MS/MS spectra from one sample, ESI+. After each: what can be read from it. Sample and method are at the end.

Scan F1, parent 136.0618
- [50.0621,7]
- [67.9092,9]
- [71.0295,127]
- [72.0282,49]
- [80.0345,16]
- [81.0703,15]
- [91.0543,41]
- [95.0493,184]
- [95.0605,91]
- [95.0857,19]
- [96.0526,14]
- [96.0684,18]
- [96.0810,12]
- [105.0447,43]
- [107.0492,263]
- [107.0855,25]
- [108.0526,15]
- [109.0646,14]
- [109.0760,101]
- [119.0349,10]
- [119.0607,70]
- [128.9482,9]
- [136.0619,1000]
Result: Tentative composition C5H6N5+. It comes off at 5.1 min.

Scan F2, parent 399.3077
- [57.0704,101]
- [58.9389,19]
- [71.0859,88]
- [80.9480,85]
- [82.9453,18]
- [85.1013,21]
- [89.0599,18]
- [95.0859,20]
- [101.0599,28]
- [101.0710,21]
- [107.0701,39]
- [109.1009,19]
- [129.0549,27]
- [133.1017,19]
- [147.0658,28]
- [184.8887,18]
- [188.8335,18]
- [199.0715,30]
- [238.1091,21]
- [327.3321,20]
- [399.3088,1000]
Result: Tentatively 2-[2-[2-(2-tridecoxyethoxy)ethoxy]ethoxy]ethanol, CCCCCCCCCCCCCOCCOCCOCCOCCO or a related isomer (C21H44O5, [M+Na]+). Likely class: Organooxygen compounds. Another ion of the same compound would help confirm this. Confidence 0.52. It comes off at 5.1 min.
Peak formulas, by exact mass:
  399.3088: precursor
  147.0658: C6H11O4+
  133.1017: C10H13+
  129.0549: C6H9O3+
  109.1009: C8H13+
  107.0701: C4H11O3+
  101.0599: C5H9O2+
  95.0859: C7H11+
  85.1013: C6H13+
  71.0859: C5H11+
  57.0704: C4H9+

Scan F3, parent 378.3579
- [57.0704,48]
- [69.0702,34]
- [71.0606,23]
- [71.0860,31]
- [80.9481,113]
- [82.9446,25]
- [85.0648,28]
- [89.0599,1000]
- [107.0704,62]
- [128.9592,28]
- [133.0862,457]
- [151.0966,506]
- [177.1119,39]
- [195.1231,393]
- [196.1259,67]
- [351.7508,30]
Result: Tentative composition C21H48NO4+. Confidence 0.62. It comes off at 5.1 min.
Structure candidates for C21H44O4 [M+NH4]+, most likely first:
  0.47 2-[2-(2-pentadecoxyethoxy)ethoxy]ethanol, CCCCCCCCCCCCCCCOCCOCCOCCO
  0.53 not listed
Peak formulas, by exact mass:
  151.0966: C6H15O4+
  107.0704: C4H11O3+
  57.0704: C4H9+

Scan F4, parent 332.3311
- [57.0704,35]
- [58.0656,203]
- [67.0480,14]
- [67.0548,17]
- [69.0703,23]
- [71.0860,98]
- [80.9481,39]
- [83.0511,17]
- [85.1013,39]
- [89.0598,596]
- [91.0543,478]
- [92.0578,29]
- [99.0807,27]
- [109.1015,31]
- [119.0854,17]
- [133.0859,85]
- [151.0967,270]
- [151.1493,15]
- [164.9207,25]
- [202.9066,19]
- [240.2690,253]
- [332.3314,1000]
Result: [M]+ of C23H42N: Benzyl-dimethyl-tetradecylammonium, CCCCCCCCCCCCCC[N+](C)(C)Cc1ccccc1, or an isomer much like it. Confidence 0.93. It comes off at 5.1 min.
Structure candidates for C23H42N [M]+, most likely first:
  0.93 Benzyl-dimethyl-tetradecylammonium, CCCCCCCCCCCCCC[N+](C)(C)Cc1ccccc1
  0.07 not listed
Peak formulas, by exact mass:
  332.3314: precursor
  240.2690: C16H34N+ (C7H8 lost)
  109.1015: C8H13+
  91.0543: C7H7+
  85.1013: C6H13+
  71.0860: C5H11+
  58.0656: C3H8N+
  57.0704: C4H9+

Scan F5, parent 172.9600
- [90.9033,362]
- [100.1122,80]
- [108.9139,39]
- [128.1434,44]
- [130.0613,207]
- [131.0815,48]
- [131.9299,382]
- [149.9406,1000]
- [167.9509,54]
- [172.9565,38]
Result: Likely inorganic or metal-containing ion. Confidence 0.80. It comes off at 5.1 min.

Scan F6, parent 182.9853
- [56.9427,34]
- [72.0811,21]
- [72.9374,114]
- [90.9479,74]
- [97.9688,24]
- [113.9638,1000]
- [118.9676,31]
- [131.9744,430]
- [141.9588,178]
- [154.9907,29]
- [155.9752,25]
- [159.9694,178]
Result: Likely inorganic or metal-containing ion. Confidence 0.80. It comes off at 5.1 min.

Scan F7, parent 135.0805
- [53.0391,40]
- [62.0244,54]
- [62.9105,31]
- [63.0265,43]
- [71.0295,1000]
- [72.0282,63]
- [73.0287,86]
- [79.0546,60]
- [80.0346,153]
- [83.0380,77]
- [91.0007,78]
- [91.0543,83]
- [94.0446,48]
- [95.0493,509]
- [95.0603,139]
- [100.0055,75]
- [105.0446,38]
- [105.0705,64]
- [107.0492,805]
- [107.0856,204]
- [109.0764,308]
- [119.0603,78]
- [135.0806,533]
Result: Ion formula C9H11O+; adduct and structure open. It comes off at 5.1 min.

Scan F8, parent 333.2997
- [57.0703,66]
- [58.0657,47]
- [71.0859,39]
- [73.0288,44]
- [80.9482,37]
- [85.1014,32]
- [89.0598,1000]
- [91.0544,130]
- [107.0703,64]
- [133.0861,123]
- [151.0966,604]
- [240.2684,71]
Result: Tentatively 2-[2-(2-tridecoxyethoxy)ethoxy]ethanol, CCCCCCCCCCCCCOCCOCCOCCO or a related isomer (C19H40O4, [M+H]+). Likely class: Organooxygen compounds. Confidence 0.61. It comes off at 5.1 min.
Structure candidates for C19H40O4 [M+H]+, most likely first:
  0.61 2-[2-(2-tridecoxyethoxy)ethoxy]ethanol, CCCCCCCCCCCCCOCCOCCOCCO
  0.04 2-[2-[2-(11-methyldodecoxy)ethoxy]ethoxy]ethanol, CC(C)CCCCCCCCCCOCCOCCOCCO
  0.35 not listed
Peak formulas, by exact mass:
  151.0966: C6H15O4+ (C13H26 lost)
  107.0703: C4H11O3+
  91.0544: C7H7+
  73.0288: C3H5O2+
  57.0703: C4H9+

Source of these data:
Source given for the study: environmental samples
Instrument: Q Exactive
Preparation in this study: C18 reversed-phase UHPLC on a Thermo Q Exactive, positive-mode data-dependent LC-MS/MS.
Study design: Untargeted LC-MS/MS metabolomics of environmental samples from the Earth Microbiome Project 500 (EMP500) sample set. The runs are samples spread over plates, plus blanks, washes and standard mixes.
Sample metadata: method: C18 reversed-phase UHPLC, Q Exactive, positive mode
Title: EMP 500 Metabolomics
